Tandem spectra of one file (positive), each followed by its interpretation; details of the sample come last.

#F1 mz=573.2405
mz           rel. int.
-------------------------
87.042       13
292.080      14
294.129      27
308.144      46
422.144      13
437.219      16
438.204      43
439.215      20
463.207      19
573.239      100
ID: Best ion formula, uncertain: C30H38FN2O6S+. This scan alone may not settle the call. Confidence 0.71. RT 4.7 min.
Possible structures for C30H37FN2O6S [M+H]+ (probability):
CC(C)c1c(S(=O)(=O)N2CCCC2)c(-c2ccccc2)c(-c2ccc(F)cc2)n1CCC(O)CC(O)CC(=O)O (0.27)
other (0.73)

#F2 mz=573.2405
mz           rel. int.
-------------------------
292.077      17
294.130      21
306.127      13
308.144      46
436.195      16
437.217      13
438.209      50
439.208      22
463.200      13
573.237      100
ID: Likely formula C33H33FN2O6 ([M+H]+, ion C33H34FN2O6+). This scan alone may not settle the call. Confidence 0.88. RT 4.7 min.
Assigned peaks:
292.077 = C18H11FNO2+
573.237 = precursor

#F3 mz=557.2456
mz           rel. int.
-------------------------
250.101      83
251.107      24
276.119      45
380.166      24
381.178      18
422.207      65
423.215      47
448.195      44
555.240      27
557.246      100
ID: Likely formula C33H33FN2O5 ([M+H]+, ion C33H34FN2O5+). Class: Pyrroles. Confidence 0.92. RT 4.8 min.
Possible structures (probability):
O-Hydroxyatorvastatin lactone, CC(C)c1c(C(=O)Nc2ccccc2O)c(-c2ccccc2)c(-c2ccc(F)cc2)n1CCC1CC(O)CC(=O)O1 as [M+H]+ (0.21)
P-Hydroxyatorvastatin lactone, CC(C)c1c(C(=O)Nc2ccc(O)cc2)c(-c2ccccc2)c(-c2ccc(F)cc2)n1CCC1CC(O)CC(=O)O1 as [M+H]+ (0.12)
para-Hydroxyatorvastatin, CC(C)c1c(C(=O)Nc2ccc(O)cc2)c(-c2ccccc2)c(-c2ccc(F)cc2)n1CCC(O)CC(O)CC(=O)O as [M+H-H2O]+ (0.03)
other (0.64)
Assigned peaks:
250.101 = C17H13FN+
276.119 = C19H15FN+
380.166 = C23H23FNO3+
381.178 = C22H25N2O4+
422.207 = C26H30O5+•
423.215 = C26H31O5+
448.195 = C30H25FN2O+•
557.246 = precursor

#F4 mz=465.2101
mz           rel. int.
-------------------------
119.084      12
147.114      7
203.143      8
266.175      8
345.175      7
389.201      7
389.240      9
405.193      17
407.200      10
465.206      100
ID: Best ion formula, uncertain: C22H34NaO9+. This scan alone may not settle the call. RT 4.8 min.

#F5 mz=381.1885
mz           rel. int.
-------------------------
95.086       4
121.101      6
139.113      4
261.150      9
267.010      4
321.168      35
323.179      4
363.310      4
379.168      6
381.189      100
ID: Likely formula C18H30O7 ([M+Na]+, ion C18H30NaO7+). This scan alone may not settle the call. Confidence 0.93. RT 4.8 min.
Assigned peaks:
95.086 = C7H11+
121.101 = C9H13+
381.189 = precursor

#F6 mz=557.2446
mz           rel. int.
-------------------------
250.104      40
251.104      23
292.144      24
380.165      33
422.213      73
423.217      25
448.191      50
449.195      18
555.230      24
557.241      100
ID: Likely formula C33H33FN2O5 ([M+H]+, ion C33H34FN2O5+). Class: Pyrroles. Confidence 0.82. RT 4.8 min.
Possible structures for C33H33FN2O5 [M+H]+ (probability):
O-Hydroxyatorvastatin lactone, CC(C)c1c(C(=O)Nc2ccccc2O)c(-c2ccccc2)c(-c2ccc(F)cc2)n1CCC1CC(O)CC(=O)O1 (0.28)
P-Hydroxyatorvastatin lactone, CC(C)c1c(C(=O)Nc2ccc(O)cc2)c(-c2ccccc2)c(-c2ccc(F)cc2)n1CCC1CC(O)CC(=O)O1 (0.18)
C=C(C)c1c(C(=O)Nc2ccccc2)c(-c2ccccc2)c(-c2ccc(F)cc2)n1CCC(O)CC(O)CC(=O)O (0.04)
other (0.50)
Assigned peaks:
251.104 = C9H16FN2O5+
422.213 = C26H29FNO3+
557.241 = precursor

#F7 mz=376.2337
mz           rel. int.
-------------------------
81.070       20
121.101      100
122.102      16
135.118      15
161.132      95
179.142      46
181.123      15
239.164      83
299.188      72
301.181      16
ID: Likely formula C18H30O7 ([M+NH4]+, ion C18H34NO7+). This scan alone may not settle the call. Confidence 0.89. RT 4.7 min.
Assigned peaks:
81.070 = C6H9+
121.101 = C9H13+
161.132 = C12H17+
179.142 = C12H19O+
181.123 = C11H17O2+
239.164 = C14H23O3+

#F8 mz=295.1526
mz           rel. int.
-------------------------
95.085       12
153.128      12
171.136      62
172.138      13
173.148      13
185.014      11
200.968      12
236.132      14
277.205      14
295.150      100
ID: Best ion formula, uncertain: C14H24NaO5+. This scan alone may not settle the call. RT 4.8 min.

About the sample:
Organism or sample type: Homo sapiens
Instrument: maXis
Preparation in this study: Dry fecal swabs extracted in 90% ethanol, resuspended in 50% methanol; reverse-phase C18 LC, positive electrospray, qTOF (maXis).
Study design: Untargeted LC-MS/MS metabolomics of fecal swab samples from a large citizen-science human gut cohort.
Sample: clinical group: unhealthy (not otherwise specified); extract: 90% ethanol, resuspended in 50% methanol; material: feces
Dataset: AmericanGut3K dataset
Repository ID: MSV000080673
